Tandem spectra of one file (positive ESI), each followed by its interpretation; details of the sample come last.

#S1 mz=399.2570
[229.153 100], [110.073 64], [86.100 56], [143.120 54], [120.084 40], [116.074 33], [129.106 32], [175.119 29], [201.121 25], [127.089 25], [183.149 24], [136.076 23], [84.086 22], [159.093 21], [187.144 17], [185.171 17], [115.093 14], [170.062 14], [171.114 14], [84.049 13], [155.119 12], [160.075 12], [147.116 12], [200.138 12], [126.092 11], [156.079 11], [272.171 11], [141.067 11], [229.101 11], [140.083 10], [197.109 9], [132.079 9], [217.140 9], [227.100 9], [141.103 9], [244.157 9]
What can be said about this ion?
Tentative composition C19H35N4O5+. This scan alone may not settle the call. Retention 3.5 min.

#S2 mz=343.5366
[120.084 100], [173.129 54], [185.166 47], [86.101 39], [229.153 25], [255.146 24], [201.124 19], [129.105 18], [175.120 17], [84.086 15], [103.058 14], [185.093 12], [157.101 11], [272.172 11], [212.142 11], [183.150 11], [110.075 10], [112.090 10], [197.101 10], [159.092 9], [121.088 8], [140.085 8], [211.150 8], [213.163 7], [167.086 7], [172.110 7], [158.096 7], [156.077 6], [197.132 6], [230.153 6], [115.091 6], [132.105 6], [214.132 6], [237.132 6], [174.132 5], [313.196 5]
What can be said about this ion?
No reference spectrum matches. No confident formula. Retention 3.5 min.

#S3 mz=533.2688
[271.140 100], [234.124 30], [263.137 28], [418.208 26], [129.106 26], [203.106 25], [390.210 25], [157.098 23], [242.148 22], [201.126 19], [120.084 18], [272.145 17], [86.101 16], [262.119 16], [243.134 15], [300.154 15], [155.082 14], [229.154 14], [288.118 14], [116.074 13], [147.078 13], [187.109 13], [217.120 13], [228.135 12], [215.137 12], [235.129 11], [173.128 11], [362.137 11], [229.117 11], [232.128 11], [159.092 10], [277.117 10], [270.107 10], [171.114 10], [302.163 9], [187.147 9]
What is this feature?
[M+H]+ of C25H36N6O7; a weak lead is CC(C)C(NC(=O)CN)C(=O)NC(CC(N)=O)C(=O)NC(Cc1ccccc1)C(=O)N1CCCC1C(=O)O or something close to it. This scan alone may not settle the call. (p = 0.56). Retention 3.5 min.
Assigned peaks: m/z 147.078 C8H9N3+•; m/z 155.082 C7H11N2O2+; m/z 159.092 C10H11N2+; m/z 173.128 C8H17N2O2+; m/z 201.126 C12H15N3+•; m/z 203.106 C11H13N3O+•; m/z 217.120 C10H13N6+; m/z 228.135 C10H18N3O3+; m/z 229.117 C8H15N5O3+•; m/z 229.154 C11H21N2O3+; m/z 234.124 C12H16N3O2+; m/z 242.148 C9H18N6O2+•; m/z 243.134 C11H19N2O4+; m/z 262.119 C13H16N3O3+; m/z 271.140 C11H19N4O4+; m/z 277.117 C14H17N2O4+; m/z 288.118 C9H16N6O5+•; m/z 300.154 C11H20N6O4+•; m/z 362.137 C22H20NO4+; m/z 390.210 C16H30N4O7+•; m/z 418.208 C20H28N5O5+
Candidates for C25H36N6O7 [M+H]+, with the chance of each: CC(C)C(NC(=O)CN)C(=O)NC(CC(N)=O)C(=O)NC(Cc1ccccc1)C(=O)N1CCCC1C(=O)O (0.56); none of these (0.44)

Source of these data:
Species: Mus musculus
MS platform: maXis 4G
Study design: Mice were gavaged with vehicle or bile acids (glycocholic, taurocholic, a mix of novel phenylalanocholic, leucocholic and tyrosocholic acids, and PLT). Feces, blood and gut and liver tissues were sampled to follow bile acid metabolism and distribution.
Material: duodenum
Extract: methanol-water (7:3)
Treatment: glycocholic acid gavage
Data set: Bile acids gavage experiment
